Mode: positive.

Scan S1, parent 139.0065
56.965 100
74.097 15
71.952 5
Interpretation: Reads as inorganic or metal-containing ion. Retention time: 193 s.

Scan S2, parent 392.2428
392.246 100 precursor
306.206 16 C18H28NO3+ (C4H6O2 lost)
87.044 12 C4H7O2+
149.024 12 C8H5O3+
378.970 7
366.194 7
367.068 7
190.224 6
60.053 5
Interpretation: Tentative composition C22H34NO5+. Retention time: 215 s.

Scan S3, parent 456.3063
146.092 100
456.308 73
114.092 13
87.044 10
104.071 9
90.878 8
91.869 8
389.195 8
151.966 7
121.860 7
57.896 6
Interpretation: Candidate ion formulas, none certain: C23H42N3O6+, score 0.30. Low-mass fragments fit 146.092 C5H12N3O2+, 114.092 C6H12NO+, 104.071 C4H10NO2+, 87.044 C4H7O2+. Retention time: 224 s.

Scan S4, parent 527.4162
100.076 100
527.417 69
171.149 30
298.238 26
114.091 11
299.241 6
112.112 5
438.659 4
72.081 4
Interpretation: Candidate ion formulas, none certain: C28H55N4O5+, score 0.45. Low-mass fragments fit 171.149 C9H19N2O+, 114.091 C6H12NO+, 112.112 C7H14N+, 100.076 C5H10NO+. Retention time: 244 s.

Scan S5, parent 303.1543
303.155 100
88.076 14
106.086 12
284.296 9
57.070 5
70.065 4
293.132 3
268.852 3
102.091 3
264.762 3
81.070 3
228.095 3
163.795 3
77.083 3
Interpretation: Low-mass fragments fit 106.086 C4H12NO2+, 102.091 C5H12NO+, 88.076 C4H10NO+, 81.070 C6H9+, 70.065 C4H8N+, 57.070 C4H9+. Commonly read as 70.065 (proline immonium), though other structures fit. Retention time: 345 s.

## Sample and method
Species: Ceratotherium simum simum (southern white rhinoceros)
MS platform: Q Exactive
Setting: zoo
Sex: female
Extract: methanol-water (1:1)
Health: healthy
Method: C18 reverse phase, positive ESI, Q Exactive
Material: feces
Latitude and longitude as deposited: 32.88 N, 117.23 W
Title: SD Zoo - Rhino fecal samples 2019
Keywords: Rhino, fecal
Repository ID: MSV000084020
